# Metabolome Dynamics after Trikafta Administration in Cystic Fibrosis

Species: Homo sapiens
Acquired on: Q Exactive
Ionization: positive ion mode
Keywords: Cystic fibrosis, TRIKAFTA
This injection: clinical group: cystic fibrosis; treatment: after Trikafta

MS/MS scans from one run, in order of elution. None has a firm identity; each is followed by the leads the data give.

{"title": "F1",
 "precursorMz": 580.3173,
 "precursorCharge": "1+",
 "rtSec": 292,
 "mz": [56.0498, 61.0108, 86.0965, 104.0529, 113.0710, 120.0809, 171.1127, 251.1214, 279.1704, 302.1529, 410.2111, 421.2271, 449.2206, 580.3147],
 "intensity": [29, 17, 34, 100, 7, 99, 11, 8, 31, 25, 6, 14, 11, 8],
 "ion": ["C3H6N+", "C2H5S+", "C5H12N+", "C4H10NS+", "C5H9N2O+", "C8H10N+", "C8H15N2O2+", "C13H19N2OS+", "C15H23N2O3+", "C13H24N3O3S+", "C20H32N3O4S+", "C21H33N4O3S+", "C22H33N4O4S+", "precursor"]}
Annotation: Ion C28H46N5O6S+, likely [M+H]+ of C28H45N5O6S; structure open.

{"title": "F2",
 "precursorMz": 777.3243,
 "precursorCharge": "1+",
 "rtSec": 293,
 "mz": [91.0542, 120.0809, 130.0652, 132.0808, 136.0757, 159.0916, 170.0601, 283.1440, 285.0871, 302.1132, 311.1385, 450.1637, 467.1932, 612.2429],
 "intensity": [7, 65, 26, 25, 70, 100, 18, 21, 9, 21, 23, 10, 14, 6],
 "ion": ["C7H7+", "C8H10N+", "C9H8N+", "C9H10N+", "C8H10NO+", "C10H11N2+", "C11H8NO+", "C17H19N2O2+", "C15H13N2O4+", "C15H16N3O4+", "C18H19N2O3+", "", "C24H27N4O6+", ""]}
Annotation: Ion C42H45N6O9+, likely [M+H]+ of C42H44N6O9; structure open.
Possible structures for C42H44N6O9 [M+H]+ (probability): 0.21 NC(Cc1ccccc1)C(=O)NC(Cc1ccc(O)cc1)C(=O)NC(CC(=O)O)C(=O)NC(Cc1c[nH]c2ccccc12)C(=O)NC(Cc1ccccc1)C(=O)O | 0.05 NC(Cc1c[nH]c2ccccc12)C(=O)NC(Cc1ccc(O)cc1)C(=O)NC(Cc1ccccc1)C(=O)NC(Cc1ccccc1)C(=O)NC(CC(=O)O)C(=O)O (in silico) | 0.74 other

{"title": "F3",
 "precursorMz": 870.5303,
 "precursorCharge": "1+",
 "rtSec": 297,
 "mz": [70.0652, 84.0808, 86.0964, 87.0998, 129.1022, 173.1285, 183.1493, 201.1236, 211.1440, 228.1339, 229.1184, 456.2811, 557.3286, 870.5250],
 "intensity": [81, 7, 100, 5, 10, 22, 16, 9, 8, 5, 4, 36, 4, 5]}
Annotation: Low-mass fragments fit 173.1285 C8H17N2O2+, 129.1022 C6H13N2O+, 86.0964 C5H12N+, 84.0808 C5H10N+, 70.0652 C4H8N+. Often a marker: 86.0964 (leucine or isoleucine immonium), 70.0652 (proline immonium); isomers are possible.

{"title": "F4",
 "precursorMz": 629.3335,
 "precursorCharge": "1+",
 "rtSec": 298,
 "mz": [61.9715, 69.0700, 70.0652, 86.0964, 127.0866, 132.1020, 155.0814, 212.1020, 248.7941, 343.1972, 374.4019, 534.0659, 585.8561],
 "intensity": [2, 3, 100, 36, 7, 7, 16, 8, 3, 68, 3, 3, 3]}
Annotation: Low-mass fragments fit 155.0814 C7H11N2O2+, 132.1020 C6H14NO2+, 127.0866 C6H11N2O+, 86.0964 C5H12N+, 70.0652 C4H8N+. Often a marker: 86.0964 (leucine or isoleucine immonium), 70.0652 (proline immonium); isomers are possible. Ranked ion formulas (unconfirmed): C36H45N4O6+ (score 0.12, explains 76%).

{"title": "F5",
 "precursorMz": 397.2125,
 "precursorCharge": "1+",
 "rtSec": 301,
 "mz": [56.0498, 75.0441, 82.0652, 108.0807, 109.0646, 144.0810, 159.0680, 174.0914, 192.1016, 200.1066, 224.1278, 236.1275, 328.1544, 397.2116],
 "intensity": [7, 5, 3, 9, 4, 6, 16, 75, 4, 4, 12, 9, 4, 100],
 "ion": ["C3H6N+", "C3H7O2+", "C5H8N+", "C7H10N+", "C7H9O+", "C10H10N+", "C10H9NO+•", "C11H12NO+", "C11H14NO2+", "C13H14NO+", "C12H18NO3+", "C13H18NO3+", "C19H22NO4+ (C4H7N lost)", "precursor"]}
Annotation: Tentatively Paynantheine, C=CC1CN2CCc3c([nH]c4cccc(OC)c34)C2CC1C(=COC)C(=O)OC (C23H28N2O4, [M+H]+).
Possible structures for C23H28N2O4 [M+H]+ (probability): 0.52 Paynantheine, C=CC1CN2CCc3c([nH]c4cccc(OC)c34)C2CC1C(=COC)C(=O)OC | 0.48 other

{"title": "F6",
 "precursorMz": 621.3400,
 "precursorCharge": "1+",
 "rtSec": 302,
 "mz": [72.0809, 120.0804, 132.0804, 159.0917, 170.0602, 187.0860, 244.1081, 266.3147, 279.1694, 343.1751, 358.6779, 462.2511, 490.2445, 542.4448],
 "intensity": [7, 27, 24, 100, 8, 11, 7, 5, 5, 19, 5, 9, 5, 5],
 "ion": ["C4H10N+", "C8H10N+", "C9H10N+", "C10H11N2+", "C11H8NO+", "C11H11N2O+", "C13H14N3O2+", "", "", "", "", "", "C27H32N5O4+", ""]}
Annotation: Best ion formula, uncertain: C33H45N6O6+.
Possible structures for C33H44N6O6 [M+H]+ (probability): 0.11 COC(=O)C(Cc1ccccc1)NC(=O)C(C)NC(=O)C(CC(C)C)NC(=O)C(C)NC(=O)C(N)Cc1c[nH]c2ccccc12 | 0.89 other

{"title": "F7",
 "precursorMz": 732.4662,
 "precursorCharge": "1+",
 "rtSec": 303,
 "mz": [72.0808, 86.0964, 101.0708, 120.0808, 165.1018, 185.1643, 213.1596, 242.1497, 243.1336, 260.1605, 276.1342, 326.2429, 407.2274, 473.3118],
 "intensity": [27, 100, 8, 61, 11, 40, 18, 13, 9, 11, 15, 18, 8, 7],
 "ion": ["C4H10N+", "C5H12N+", "C4H9N2O+", "C8H10N+", "C9H13N2O+", "C10H21N2O+", "C11H21N2O2+", "C11H20N3O3+", "C11H19N2O4+", "C11H22N3O4+", "C14H18N3O3+", "", "", ""]}
Annotation: Best ion formula, uncertain: C37H62N7O8+.

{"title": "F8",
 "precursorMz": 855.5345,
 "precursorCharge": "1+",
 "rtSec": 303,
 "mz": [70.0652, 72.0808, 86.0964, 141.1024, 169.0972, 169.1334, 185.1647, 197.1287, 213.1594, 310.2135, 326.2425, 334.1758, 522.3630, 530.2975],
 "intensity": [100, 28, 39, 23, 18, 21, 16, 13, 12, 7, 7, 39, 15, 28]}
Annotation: Low-mass fragments fit 169.1334 C9H17N2O+, 169.0972 C8H13N2O2+, 141.1024 C7H13N2O+, 86.0964 C5H12N+, 72.0808 C4H10N+, 70.0652 C4H8N+. Often a marker: 86.0964 (leucine or isoleucine immonium), 70.0652 (proline immonium); isomers are possible.

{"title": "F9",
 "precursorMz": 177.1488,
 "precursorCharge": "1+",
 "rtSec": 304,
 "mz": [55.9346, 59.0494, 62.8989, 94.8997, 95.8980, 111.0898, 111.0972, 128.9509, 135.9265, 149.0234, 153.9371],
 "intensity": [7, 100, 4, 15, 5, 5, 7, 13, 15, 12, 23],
 "ion": ["", "C3H7O+", "", "", "", "", "", "", "", "", ""]}
Annotation: Best ion formula, uncertain: C9H21O3+.

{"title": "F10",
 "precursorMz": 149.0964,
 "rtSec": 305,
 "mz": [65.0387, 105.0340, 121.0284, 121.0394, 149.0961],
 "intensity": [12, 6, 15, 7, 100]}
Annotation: Ion formula C10H13O+; adduct and structure open.

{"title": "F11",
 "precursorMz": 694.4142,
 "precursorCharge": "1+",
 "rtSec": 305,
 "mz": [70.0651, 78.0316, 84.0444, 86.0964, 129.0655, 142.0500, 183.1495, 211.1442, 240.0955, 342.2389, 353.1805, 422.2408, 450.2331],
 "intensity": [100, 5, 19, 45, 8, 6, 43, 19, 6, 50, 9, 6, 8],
 "ion": ["C4H8N+", "", "C4H6NO+", "C5H12N+", "C5H9N2O2+", "C6H8NO3+", "C10H19N2O+", "C11H19N2O2+", "", "C17H32N3O4+", "C15H29O9+", "C20H32N5O5+", ""]}
Annotation: Best ion formula, uncertain: C33H56N7O9+.

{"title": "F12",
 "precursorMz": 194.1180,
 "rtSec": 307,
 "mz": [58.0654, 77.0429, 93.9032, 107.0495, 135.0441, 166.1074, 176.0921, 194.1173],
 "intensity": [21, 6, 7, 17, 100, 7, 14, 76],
 "ion": ["C3H8N+", "", "", "C7H7O+ (C4H9NO lost)", "C8H7O2+ (C3H9N lost)", "", "", "precursor"]}
Annotation: Tentatively (4-carboxyphenyl)methyl-trimethylazanium, C[N+](C)(C)Cc1ccc(C(=O)O)cc1 (C11H16NO2, [M]+).
Possible structures for C11H16NO2 [M]+ (probability): 0.56 (4-carboxyphenyl)methyl-trimethylazanium, C[N+](C)(C)Cc1ccc(C(=O)O)cc1 | 0.06 (3-carboxyphenyl)methyl-trimethylazanium, C[N+](C)(C)Cc1cccc(C(=O)O)c1 | 0.38 other

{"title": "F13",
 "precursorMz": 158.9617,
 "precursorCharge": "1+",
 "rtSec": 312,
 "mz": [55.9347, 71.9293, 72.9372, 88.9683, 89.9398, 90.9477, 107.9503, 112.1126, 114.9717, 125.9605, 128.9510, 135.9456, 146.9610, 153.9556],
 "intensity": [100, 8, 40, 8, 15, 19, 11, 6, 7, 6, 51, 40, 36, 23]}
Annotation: Likely inorganic or metal-containing ion.

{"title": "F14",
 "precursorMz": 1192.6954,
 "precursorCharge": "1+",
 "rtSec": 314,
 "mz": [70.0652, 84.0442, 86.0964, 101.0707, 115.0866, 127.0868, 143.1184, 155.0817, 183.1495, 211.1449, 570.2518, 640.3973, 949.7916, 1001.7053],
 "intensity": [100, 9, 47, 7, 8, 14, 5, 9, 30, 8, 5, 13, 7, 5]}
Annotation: Low-mass fragments fit 155.0817 C7H11N2O2+, 143.1184 C7H15N2O+, 127.0868 C6H11N2O+, 115.0866 C5H11N2O+, 101.0707 C4H9N2O+, 86.0964 C5H12N+, 84.0442 C4H6NO+, 70.0652 C4H8N+. Often a marker: 86.0964 (leucine or isoleucine immonium), 70.0652 (proline immonium); isomers are possible.

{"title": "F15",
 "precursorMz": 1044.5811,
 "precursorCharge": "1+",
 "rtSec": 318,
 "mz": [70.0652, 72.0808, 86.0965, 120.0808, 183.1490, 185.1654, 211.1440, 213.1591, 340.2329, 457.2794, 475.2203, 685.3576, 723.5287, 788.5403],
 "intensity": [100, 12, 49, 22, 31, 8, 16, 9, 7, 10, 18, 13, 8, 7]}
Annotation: Low-mass fragments fit 120.0808 C8H10N+, 86.0965 C5H12N+, 72.0808 C4H10N+, 70.0652 C4H8N+. Often a marker: 120.0808 (phenylalanine immonium), 86.0965 (leucine or isoleucine immonium), 70.0652 (proline immonium); isomers are possible.

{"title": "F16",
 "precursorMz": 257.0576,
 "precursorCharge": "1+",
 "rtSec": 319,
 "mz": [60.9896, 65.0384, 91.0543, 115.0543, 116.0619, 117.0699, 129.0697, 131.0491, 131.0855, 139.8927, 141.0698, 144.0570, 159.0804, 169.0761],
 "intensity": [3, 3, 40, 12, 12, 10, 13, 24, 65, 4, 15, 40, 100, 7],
 "ion": ["", "", "C7H7+", "C9H7+", "C9H8+•", "C9H9+", "C10H9+", "C9H7O+", "C10H11+", "", "C11H9+", "C10H8O+•", "C11H11O+ (H3PO4 lost)", ""]}
Annotation: Best ion formula, uncertain: C11H14O5P+.

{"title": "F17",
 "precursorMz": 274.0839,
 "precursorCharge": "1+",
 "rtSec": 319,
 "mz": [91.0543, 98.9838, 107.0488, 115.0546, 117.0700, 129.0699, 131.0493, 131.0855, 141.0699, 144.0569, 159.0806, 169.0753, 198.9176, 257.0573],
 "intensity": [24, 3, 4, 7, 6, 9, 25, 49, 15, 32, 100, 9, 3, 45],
 "ion": ["C7H7+", "", "C7H7O+", "C9H7+", "C9H9+", "C10H9+", "C9H7O+", "C10H11+", "C11H9+", "", "", "", "", "C11H14O5P+ (NH3 lost)"]}
Annotation: Best ion formula, uncertain: C11H17NO5P+.

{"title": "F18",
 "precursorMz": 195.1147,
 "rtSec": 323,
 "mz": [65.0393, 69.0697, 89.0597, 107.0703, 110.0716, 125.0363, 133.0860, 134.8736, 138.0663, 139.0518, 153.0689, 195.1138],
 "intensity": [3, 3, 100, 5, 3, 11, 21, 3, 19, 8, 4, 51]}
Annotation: Best ion formula, uncertain: C8H20O3P+. This scan alone may not settle the call.

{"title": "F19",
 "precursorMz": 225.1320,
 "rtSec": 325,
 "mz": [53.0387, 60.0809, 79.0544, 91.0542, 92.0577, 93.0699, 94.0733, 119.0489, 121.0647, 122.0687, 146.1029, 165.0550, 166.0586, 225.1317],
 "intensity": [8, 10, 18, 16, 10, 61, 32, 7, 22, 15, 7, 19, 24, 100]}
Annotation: Neutral losses: C3H9N to 166.0586. Low-mass fragments fit 121.0647 C8H9O+, 93.0699 C7H9+, 91.0542 C7H7+, 79.0544 C6H7+, 60.0809 C3H10N+, 53.0387 C4H5+. Often a marker: 91.0542 (benzyl or tropylium); isomers are possible.

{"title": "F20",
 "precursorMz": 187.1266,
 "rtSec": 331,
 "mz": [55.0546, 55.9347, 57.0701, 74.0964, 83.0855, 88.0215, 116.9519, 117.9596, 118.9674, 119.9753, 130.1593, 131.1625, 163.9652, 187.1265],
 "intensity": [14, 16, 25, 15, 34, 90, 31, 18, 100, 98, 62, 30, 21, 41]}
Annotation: Ion formula C9H19N2S+; adduct and structure open. This scan alone may not settle the call.

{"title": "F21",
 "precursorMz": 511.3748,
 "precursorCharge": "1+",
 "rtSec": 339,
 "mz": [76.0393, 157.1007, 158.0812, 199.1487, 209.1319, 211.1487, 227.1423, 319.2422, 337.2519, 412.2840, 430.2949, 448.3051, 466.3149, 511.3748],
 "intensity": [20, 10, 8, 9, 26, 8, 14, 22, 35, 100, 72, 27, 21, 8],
 "ion": ["C2H6NO2+", "C12H13+", "C7H12NO3+", "C15H19+", "C16H17+", "C16H19+", "C16H19O+", "", "", "C26H38NO3+ (C2H13NO3 lost)", "C26H40NO4+ (C2H11NO2 lost)", "C26H42NO5+ (C2H9NO lost)", "C26H44NO6+ (C2H7N lost)", "precursor"]}
Annotation: Ion C28H51N2O6+, likely [M+NH4]+ of C28H47NO6; structure open. Class: Steroids and steroid derivatives.
Possible structures for C28H47NO6 [M+NH4]+ (probability): 0.30 CCOC(=O)CNC(=O)CCC(C)C1CCC2C3C(O)CC4CC(O)CCC4(C)C3CC(O)C12C | 0.70 other

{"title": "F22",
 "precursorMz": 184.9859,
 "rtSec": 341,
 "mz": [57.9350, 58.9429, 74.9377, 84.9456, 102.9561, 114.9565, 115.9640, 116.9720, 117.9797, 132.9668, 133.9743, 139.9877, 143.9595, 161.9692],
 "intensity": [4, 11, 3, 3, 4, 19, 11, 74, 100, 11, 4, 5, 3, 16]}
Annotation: Likely inorganic or metal-containing ion.

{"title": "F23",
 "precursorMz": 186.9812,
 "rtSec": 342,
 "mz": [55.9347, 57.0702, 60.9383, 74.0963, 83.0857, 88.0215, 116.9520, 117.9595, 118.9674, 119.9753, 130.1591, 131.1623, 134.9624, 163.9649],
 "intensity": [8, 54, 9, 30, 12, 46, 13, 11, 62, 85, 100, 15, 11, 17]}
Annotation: Likely inorganic or metal-containing ion. This scan alone may not settle the call.

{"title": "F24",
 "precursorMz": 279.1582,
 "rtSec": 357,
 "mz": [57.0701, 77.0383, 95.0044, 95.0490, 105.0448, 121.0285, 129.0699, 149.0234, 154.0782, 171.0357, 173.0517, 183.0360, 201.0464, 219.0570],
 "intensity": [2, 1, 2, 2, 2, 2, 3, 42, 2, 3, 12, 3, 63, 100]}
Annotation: Ion formula C16H23O4+; adduct and structure open.

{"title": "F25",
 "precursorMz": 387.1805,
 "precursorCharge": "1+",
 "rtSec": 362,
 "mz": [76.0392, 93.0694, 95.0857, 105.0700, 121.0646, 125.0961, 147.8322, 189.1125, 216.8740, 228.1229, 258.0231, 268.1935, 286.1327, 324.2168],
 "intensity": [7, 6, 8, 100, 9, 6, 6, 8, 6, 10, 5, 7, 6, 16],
 "ion": ["", "C7H9+", "C7H11+", "C8H9+", "C8H9O+", "C8H13O+", "", "C9H17O4+", "", "", "", "", "", ""]}
Annotation: Tentatively Cc1ccc(C2OC3COC(c4ccc(C)cc4)OC3C(C(O)CO)O2)cc1 (C22H26O6, [M+H]+). This scan alone may not settle the call.
Possible structures for C22H26O6 [M+H]+ (probability): 0.53 Cc1ccc(C2OC3COC(c4ccc(C)cc4)OC3C(C(O)CO)O2)cc1 | 0.47 other

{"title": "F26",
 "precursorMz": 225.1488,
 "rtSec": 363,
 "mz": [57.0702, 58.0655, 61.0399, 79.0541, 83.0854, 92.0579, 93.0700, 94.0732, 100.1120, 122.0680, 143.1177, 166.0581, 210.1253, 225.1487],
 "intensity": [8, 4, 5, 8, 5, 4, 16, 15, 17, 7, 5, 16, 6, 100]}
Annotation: Ion C13H21O3+, likely [M+H]+ of C13H20O3; structure open.

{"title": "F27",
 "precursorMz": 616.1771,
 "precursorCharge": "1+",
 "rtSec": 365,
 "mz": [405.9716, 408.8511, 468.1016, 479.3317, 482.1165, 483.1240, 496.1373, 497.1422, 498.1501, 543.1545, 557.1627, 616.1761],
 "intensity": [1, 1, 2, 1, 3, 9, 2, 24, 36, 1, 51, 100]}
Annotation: Ranked ion formulas (unconfirmed): C24H36NNaO14P+ (score 0.29, explains 89%).

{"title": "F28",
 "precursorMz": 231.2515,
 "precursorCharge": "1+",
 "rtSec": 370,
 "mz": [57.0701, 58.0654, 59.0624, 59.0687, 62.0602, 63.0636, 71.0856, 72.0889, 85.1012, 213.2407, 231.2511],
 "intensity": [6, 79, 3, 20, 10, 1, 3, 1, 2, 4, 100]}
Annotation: No confident match or formula.

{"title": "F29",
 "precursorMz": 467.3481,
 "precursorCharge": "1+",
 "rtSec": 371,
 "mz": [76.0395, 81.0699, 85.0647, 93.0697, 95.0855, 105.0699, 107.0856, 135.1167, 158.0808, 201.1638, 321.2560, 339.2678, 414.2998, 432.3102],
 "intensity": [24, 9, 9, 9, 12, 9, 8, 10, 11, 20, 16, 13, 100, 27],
 "ion": ["C2H6NO2+", "C6H9+", "C5H9O+", "C7H9+", "C7H11+", "C8H9+", "C8H11+", "C10H15+", "C7H12NO3+", "C15H21+", "", "C24H35O+", "C26H40NO3+ (2 H2O + NH3 lost)", "C26H42NO4+ (H2O + NH3 lost)"]}
Annotation: Likely Glycoursodeoxycholic acid, CC(CCC(=O)NCC(=O)O)C1CCC2C3C(O)CC4CC(O)CCC4(C)C3CCC12C or a close isomer (C26H43NO5, [M+NH4]+). Class: Steroids and steroid derivatives.
